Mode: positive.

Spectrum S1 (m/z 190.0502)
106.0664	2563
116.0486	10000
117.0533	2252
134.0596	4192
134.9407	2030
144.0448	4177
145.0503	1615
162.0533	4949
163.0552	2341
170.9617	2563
Ion C10H8NO3+, likely [M+H]+ of C10H7NO3; structure open. It comes off at 93 s.

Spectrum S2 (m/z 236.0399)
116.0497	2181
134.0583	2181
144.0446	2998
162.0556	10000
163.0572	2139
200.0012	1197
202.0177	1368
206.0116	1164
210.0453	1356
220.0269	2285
Formula candidates: C8H11FNO4S+, score 0.20. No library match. It comes off at 95 s.

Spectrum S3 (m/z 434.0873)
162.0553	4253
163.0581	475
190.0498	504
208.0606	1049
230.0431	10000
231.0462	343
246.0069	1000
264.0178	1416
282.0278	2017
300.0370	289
Formula candidates: C15H20N3O10S+, score 0.32. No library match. It comes off at 96 s.

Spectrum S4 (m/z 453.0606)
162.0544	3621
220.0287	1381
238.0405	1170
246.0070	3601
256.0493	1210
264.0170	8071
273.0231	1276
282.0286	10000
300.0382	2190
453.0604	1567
Formula candidates: C18H17N2O10S+, score 0.12. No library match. It comes off at 97 s.

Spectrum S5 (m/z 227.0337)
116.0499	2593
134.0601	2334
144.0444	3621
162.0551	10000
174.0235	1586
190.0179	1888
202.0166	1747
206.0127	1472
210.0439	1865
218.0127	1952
No formula scored well. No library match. It comes off at 100 s.

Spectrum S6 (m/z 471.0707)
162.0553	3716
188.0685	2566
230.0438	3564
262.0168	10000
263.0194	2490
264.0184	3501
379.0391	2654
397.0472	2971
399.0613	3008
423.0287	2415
Formula candidates: C18H19N2O11S+, score 0.56. Top candidate: [M+H]+ of C18H18N2O11S. If C18H19N2O11S+: assigned ions: 379.0391 C15H11N2O10+, 264.0184 C8H10NO7S+, 262.0168 C12H8NO4S+, 230.0438 C12H8NO4+, 162.0553 C9H8NO2+. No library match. It comes off at 100 s.

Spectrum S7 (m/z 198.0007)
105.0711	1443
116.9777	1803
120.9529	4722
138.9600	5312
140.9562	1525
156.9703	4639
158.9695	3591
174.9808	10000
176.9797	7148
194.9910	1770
Likely inorganic or metal-containing ion. A better scan would help confirm this. It comes off at 109 s.

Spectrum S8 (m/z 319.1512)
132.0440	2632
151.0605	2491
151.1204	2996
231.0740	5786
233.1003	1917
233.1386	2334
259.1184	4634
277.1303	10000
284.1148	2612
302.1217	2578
Tentative composition C14H19N6O3+. A better scan would help confirm this. It comes off at 114 s.
Peak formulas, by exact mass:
- m/z 284.1148 C14H14N5O2+ loss of H2O + NH3
- m/z 277.1303 C13H17N4O3+ loss of CH2N2
- m/z 259.1184 C13H15N4O2+ loss of CH4N2O
- m/z 233.1386 C12H17N4O+ loss of C2H2N2O2
- m/z 151.0605 C6H7N4O+
- m/z 132.0440 C8H6NO+

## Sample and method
Organism or sample type: Mus musculus
MS platform: maXis
Time: day after treatment: d8
Method: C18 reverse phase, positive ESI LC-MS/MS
Treatment: 2FL in drinking water
Treatment stage: Post-treatment
Material: feces
Tags: Metabolomics
